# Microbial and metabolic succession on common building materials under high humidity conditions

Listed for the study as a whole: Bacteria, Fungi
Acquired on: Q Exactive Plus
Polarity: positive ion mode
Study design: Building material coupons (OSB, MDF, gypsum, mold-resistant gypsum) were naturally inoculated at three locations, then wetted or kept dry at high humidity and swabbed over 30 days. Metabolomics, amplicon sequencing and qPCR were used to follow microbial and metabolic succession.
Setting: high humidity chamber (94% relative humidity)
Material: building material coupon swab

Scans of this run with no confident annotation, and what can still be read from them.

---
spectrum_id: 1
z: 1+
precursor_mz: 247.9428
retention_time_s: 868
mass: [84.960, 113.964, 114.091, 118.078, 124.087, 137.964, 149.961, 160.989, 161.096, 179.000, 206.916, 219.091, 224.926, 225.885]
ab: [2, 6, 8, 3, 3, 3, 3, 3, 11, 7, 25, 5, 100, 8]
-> Probably not a sample metabolite as such: iron adduct ion, FeC6H8O5S+. Confidence 0.64.

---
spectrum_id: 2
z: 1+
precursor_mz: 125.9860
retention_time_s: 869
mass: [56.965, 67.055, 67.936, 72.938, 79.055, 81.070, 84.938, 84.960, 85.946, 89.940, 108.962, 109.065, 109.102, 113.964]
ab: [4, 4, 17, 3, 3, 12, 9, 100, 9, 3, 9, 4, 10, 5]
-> Reads as inorganic or metal-containing ion. Confidence 0.65.

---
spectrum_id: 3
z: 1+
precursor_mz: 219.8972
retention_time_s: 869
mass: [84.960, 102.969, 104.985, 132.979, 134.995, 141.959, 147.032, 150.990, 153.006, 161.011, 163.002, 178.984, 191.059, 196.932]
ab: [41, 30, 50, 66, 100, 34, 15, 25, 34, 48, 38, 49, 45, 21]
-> Reads as inorganic or metal-containing ion. This scan alone may not settle the call. Confidence 0.77.

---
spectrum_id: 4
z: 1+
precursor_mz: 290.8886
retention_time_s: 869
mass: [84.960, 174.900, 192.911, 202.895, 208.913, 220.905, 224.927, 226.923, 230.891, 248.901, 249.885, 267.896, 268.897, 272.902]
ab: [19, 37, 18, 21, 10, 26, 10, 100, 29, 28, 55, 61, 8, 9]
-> Reads as inorganic or metal-containing ion. Confidence 0.80.

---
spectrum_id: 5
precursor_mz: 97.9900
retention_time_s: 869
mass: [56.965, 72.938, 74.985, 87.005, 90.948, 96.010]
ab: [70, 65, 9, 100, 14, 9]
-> Reads as inorganic or metal-containing ion. This scan alone may not settle the call. Confidence 0.78.

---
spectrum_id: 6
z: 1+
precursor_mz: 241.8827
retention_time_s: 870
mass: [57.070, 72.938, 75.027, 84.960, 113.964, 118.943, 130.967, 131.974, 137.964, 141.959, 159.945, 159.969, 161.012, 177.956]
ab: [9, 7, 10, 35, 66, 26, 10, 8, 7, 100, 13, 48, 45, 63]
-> Reads as inorganic or metal-containing ion. Confidence 0.80.

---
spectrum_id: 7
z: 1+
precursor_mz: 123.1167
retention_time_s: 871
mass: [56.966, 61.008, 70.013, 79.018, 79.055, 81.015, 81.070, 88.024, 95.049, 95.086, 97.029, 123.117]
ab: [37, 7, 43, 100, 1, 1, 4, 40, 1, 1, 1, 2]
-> Best ion formula, uncertain: C9H15+. Much of the strong signal is not assigned to this ion.

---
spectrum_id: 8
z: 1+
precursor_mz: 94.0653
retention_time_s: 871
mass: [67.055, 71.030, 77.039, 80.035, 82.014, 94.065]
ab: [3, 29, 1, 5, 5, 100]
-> Mass differences fit HCN to 67.055. Small ions: 67.055 C5H7+. Formula: undetermined. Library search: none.

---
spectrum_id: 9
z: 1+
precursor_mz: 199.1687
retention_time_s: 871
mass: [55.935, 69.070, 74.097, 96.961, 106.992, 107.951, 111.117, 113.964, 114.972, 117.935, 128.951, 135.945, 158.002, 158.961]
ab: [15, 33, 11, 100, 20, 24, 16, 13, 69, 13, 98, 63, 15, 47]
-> Best ion formula, uncertain: C12H23O2+. Much of the strong signal is not assigned to this ion.

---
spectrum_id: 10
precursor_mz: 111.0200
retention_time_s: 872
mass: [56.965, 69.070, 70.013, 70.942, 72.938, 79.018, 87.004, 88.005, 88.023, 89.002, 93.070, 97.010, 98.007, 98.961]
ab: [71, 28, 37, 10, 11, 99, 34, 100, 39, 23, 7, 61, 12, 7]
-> Formula: undetermined. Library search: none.

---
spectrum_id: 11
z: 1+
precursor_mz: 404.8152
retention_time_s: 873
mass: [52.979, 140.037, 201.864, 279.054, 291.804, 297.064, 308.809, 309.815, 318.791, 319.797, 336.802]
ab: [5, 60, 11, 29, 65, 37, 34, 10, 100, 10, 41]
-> Reads as inorganic or metal-containing ion. Confidence 0.80.

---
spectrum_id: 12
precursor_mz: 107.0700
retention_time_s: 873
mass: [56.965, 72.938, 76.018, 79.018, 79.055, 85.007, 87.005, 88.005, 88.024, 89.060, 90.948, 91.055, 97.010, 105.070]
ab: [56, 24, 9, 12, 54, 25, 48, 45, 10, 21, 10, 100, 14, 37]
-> Best ion formula, uncertain: C4H11O3+. Much of the strong signal is not assigned to this ion.

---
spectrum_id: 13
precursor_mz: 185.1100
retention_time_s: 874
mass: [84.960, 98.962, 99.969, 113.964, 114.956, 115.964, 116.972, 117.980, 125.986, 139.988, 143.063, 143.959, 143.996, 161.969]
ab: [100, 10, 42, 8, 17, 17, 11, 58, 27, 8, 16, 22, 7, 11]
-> Mass differences fit C3H6 to 143.063. Formula: undetermined. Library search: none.

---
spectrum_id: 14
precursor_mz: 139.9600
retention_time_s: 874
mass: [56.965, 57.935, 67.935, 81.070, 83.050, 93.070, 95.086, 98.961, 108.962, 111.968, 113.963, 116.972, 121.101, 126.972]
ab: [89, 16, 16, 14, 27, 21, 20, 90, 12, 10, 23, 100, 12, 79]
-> Formula: undetermined. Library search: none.

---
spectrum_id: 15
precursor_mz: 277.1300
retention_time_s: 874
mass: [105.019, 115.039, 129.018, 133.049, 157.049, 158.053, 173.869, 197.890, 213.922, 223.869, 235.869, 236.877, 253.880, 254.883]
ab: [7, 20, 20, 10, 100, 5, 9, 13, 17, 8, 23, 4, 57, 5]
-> Small ions: 115.039 C5H7O3+, 105.019 C3H5O4+. Formula: undetermined. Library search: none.
